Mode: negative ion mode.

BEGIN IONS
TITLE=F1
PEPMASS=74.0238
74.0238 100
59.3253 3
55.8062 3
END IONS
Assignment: Composition C2H4NO2-; not identified further. May be an in-source fragment. tR 163 s. Collision energy 57.

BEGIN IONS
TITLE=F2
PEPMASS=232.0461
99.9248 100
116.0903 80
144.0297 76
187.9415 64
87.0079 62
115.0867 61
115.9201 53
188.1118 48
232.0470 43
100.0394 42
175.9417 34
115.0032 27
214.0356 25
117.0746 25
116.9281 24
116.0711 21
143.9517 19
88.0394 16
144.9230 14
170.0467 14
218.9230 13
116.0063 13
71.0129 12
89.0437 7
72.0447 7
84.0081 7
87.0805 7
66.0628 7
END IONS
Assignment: Composition C8H10NO7-; not identified further. Much of the strong signal is not assigned to this ion. The spectrum may be mixed. tR 163 s. Collision energy 57.

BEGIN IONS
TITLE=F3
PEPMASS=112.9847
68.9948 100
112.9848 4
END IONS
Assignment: [M-H]- of C2HF3O2, probably Trifluoroacetic acid, O=C(O)C(F)(F)F. This scan alone may not settle the call. tR 164 s. Collision energy 57.
Candidates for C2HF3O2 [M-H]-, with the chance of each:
  Trifluoroacetic acid, O=C(O)C(F)(F)F 78%
  not listed 22%
Peaks:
  m/z 112.9848 C2F3O2- precursor
  m/z 68.9948 CF3-

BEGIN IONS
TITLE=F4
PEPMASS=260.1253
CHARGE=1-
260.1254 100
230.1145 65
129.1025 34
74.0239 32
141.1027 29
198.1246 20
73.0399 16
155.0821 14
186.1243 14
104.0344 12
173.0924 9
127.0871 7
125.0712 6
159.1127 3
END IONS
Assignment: Precursor loses CH2O to 230.1145, C2H2O3 to 186.1243. Tentative formulas, best first: C10H18N3O5-, score 0.87. If right, neutral C10H19N3O5, [M-H]-. If C10H18N3O5-: main product ions: 230.1145 C9H16N3O4-, 198.1246 C9H16N3O2-, 186.1243 C8H16N3O2-, 173.0924 C7H13N2O3-, 159.1127 C7H15N2O2-, 155.0821 C7H11N2O2-, 141.1027 C7H13N2O-, 129.1025 C6H13N2O-, 127.0871 C6H11N2O-, 125.0712 C6H9N2O-, 104.0344 C3H6NO3-, 74.0239 C2H4NO2-, 73.0399 C2H5N2O-. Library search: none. tR 164 s. Collision energy 57.

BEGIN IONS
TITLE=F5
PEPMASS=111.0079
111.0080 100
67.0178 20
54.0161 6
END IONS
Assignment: Likely formula C5H4O3 ([M-H]-, ion C5H3O3-). tR 164 s. Collision energy 57.
Candidates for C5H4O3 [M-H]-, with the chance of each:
  3-Furoic acid, O=C(O)c1ccoc1 16%
  2-Furoic acid, O=C(O)c1ccco1 7%
  4-hydroxy-5-methylidenefuran-2-one, C=C1OC(=O)C=C1O 3%
  not listed 74%
Peaks:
  m/z 111.0080 C5H3O3- precursor
  m/z 67.0178 C4H3O-

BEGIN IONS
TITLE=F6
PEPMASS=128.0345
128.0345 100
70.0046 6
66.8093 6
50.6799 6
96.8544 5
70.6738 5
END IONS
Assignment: Composition C5H6NO3-; not identified further. Another ion of the same compound would help confirm this. tR 164 s. Collision energy 57.

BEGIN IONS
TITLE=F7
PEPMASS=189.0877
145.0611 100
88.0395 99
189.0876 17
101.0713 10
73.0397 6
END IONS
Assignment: Tentatively H-thr-ala-oh, CC(NC(=O)C(N)C(C)O)C(=O)O or a related isomer (C7H14N2O4, [M-H]-). tR 165 s. Collision energy 57.
Candidates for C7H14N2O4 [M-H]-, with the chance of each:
  H-thr-ala-oh, CC(NC(=O)C(N)C(C)O)C(=O)O 57%
  not listed 43%
Peaks:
  m/z 189.0876 C7H13N2O4- precursor
  m/z 145.0611 C5H9N2O3-
  m/z 101.0713 C4H9N2O-
  m/z 88.0395 C3H6NO2-
  m/z 73.0397 C2H5N2O-

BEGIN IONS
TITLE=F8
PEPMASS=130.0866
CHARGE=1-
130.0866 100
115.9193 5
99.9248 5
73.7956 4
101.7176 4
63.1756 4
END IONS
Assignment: Best ion formula, uncertain: C6H12NO2-. This scan alone may not settle the call. tR 166 s. Collision energy 57.

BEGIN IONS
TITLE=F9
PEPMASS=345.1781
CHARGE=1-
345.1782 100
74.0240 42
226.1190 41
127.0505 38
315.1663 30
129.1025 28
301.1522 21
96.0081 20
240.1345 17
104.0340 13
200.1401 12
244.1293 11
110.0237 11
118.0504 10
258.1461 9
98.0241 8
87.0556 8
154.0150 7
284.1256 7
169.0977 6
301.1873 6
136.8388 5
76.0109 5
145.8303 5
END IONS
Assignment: Reads as magnesium adduct ion (MgC18H27NO4-). tR 166 s. Collision energy 57.

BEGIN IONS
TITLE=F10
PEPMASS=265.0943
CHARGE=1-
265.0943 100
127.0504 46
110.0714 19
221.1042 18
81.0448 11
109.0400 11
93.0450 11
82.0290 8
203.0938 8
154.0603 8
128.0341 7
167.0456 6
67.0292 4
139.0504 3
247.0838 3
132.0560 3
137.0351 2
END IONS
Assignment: [M-H]- of C11H14N4O4; probably O=C1CCC(C(=O)NC(Cc2cnc[nH]2)C(=O)O)N1 or a near isomer. Class: Carboxylic acids and derivatives. tR 166 s. Collision energy 57.
Candidates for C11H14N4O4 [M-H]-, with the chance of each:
  O=C1CCC(C(=O)NC(Cc2cnc[nH]2)C(=O)O)N1 71%
  not listed 29%
Peaks:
  m/z 265.0943 C11H13N4O4- precursor
  m/z 247.0838 C11H11N4O3-
  m/z 221.1042 C10H13N4O2-
  m/z 203.0938 C10H11N4O-
  m/z 167.0456 C7H7N2O3-
  m/z 154.0603 C6H8N3O2-
  m/z 139.0504 C6H7N2O2-
  m/z 137.0351 C6H5N2O2-
  m/z 132.0560 C7H6N3-
  m/z 128.0341 C5H6NO3-
  m/z 127.0504 C5H7N2O2-
  m/z 110.0714 C5H8N3-
  m/z 109.0400 C5H5N2O-
  m/z 93.0450 C5H5N2-
  m/z 82.0290 C4H4NO-
  m/z 81.0448 C4H5N2-
  m/z 67.0292 C3H3N2-

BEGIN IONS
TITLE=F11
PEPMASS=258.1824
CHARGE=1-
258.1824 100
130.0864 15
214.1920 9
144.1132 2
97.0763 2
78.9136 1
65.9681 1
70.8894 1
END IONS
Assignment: [M-H]- of C12H25N3O3; probably H-Lys-Leu-OH, CC(C)CC(NC(=O)C(N)CCCCN)C(=O)O or a near isomer. Class: Carboxylic acids and derivatives. tR 167 s. Collision energy 57.
Candidates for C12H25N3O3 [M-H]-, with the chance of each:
  H-Lys-Leu-OH, CC(C)CC(NC(=O)C(N)CCCCN)C(=O)O 37%
  Lysyl-Isoleucine, CCC(C)C(NC(=O)C(N)CCCCN)C(=O)O 14%
  not listed 49%
Peaks:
  m/z 258.1824 C12H24N3O3- precursor
  m/z 214.1920 C11H24N3O-
  m/z 144.1132 C6H14N3O-
  m/z 130.0864 C6H12NO2-
  m/z 97.0763 C5H9N2-

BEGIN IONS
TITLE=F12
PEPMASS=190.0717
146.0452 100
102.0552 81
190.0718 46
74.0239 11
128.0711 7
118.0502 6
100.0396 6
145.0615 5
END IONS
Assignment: Tentatively N-lactoylthreonine, CC(O)C(=O)NC(C(=O)O)C(C)O (C7H13NO5, [M-H]-). Class: Carboxylic acids and derivatives. tR 168 s. Collision energy 57.
Candidates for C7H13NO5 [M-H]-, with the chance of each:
  N-lactoylthreonine, CC(O)C(=O)NC(C(=O)O)C(C)O 64%
  not listed 36%
Peaks:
  m/z 190.0718 C7H12NO5- precursor
  m/z 146.0452 C5H8NO4-
  m/z 128.0711 C6H10NO2-
  m/z 118.0502 C4H8NO3-
  m/z 102.0552 C4H8NO2-
  m/z 100.0396 C4H6NO2-
  m/z 74.0239 C2H4NO2-

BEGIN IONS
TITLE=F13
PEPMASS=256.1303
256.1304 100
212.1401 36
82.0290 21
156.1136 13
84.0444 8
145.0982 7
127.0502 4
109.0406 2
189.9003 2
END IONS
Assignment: [M-H]- of C11H19N3O4; probably PyroGlu-Lys, NCCCCC(NC(=O)C1CCC(=O)N1)C(=O)O or a near isomer. Class: Carboxylic acids and derivatives. tR 168 s. Collision energy 57.
Candidates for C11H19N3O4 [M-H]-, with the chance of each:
  PyroGlu-Lys, NCCCCC(NC(=O)C1CCC(=O)N1)C(=O)O 70%
  not listed 30%
Peaks:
  m/z 256.1304 C11H18N3O4- precursor
  m/z 212.1401 C10H18N3O2-
  m/z 156.1136 C7H14N3O-
  m/z 145.0982 C6H13N2O2-
  m/z 127.0502 C5H7N2O2-
  m/z 109.0406 C5H5N2O-
  m/z 84.0444 C4H6NO-
  m/z 82.0290 C4H4NO-

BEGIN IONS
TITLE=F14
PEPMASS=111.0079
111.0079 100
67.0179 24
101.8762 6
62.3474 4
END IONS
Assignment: Likely formula C5H4O3 ([M-H]-, ion C5H3O3-). This scan alone may not settle the call. tR 169 s. Collision energy 57.
Candidates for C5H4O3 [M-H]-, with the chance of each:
  3-Furoic acid, O=C(O)c1ccoc1 32%
  2-Furoic acid, O=C(O)c1ccco1 6%
  4-hydroxy-5-methylidenefuran-2-one, C=C1OC(=O)C=C1O 4%
  not listed 58%
Peaks:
  m/z 111.0079 C5H3O3- precursor
  m/z 67.0179 C4H3O-

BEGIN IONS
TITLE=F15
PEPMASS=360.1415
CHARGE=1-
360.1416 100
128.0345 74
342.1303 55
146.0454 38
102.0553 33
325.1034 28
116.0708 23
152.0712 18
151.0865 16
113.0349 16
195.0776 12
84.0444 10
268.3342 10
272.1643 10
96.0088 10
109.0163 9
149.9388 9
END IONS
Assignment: Tentatively Asp-Val-Glu, CC(C)C(NC(=O)C(N)CC(=O)O)C(=O)NC(CCC(=O)O)C(=O)O or a related isomer (C14H23N3O8, [M-H]-). Class: Polypeptides. tR 169 s. Collision energy 57.
Candidates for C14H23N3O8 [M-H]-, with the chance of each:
  Asp-Val-Glu, CC(C)C(NC(=O)C(N)CC(=O)O)C(=O)NC(CCC(=O)O)C(=O)O 69%
  not listed 31%
Peaks:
  m/z 360.1416 C14H22N3O8- precursor
  m/z 342.1303 C14H20N3O7-
  m/z 325.1034 C14H17N2O7-
  m/z 195.0776 C9H11N2O3-
  m/z 152.0712 C8H10NO2-
  m/z 151.0865 C8H11N2O-
  m/z 146.0454 C5H8NO4-
  m/z 128.0345 C5H6NO3-
  m/z 116.0708 C5H10NO2-
  m/z 113.0349 C4H5N2O2-
  m/z 102.0553 C4H8NO2-
  m/z 96.0088 C4H2NO2-
  m/z 84.0444 C4H6NO-

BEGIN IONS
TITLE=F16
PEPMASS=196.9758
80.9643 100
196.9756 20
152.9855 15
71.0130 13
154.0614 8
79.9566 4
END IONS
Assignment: Likely inorganic or metal-containing ion. tR 169 s. Collision energy 57.

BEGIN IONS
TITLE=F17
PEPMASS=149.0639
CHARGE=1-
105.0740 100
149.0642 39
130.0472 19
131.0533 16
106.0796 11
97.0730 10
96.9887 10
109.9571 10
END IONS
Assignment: Best ion formula, uncertain: C6H13O2S-. This scan alone may not settle the call. tR 170 s. Collision energy 57.
Peaks:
  m/z 149.0642 C6H13O2S- precursor
  m/z 131.0533 C6H11OS-
  m/z 105.0740 C5H13S-

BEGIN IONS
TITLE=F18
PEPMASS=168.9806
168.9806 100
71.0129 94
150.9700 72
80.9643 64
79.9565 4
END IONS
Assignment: [M-H]- of C3H6O6S, probably 3-sulfolactic acid, O=C(O)C(O)CS(=O)(=O)O. tR 170 s. Collision energy 57.
Candidates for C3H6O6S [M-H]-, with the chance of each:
  3-sulfolactic acid, O=C(O)C(O)CS(=O)(=O)O 77%
  not listed 23%
Peaks:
  m/z 168.9806 C3H5O6S- precursor
  m/z 150.9700 C3H3O5S-
  m/z 80.9643 HO3S-
  m/z 71.0129 C3H3O2-

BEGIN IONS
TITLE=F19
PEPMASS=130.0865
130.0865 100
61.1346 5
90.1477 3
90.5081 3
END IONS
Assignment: Best ion formula, uncertain: C6H12NO2-. This scan alone may not settle the call. tR 170 s. Collision energy 57.

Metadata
Acquired on: Thermo Q Exactive HF hybrid Orbitrap
Run details: medium: Brain Heart Infusion; run type: medium control; material: bacterial growth medium; dose: 20 µM; treatment: Amisulpride; chromatography: HILIC; ACQUITY UPLC BEH Amide (150 x 2.1mm,1.7um)
Data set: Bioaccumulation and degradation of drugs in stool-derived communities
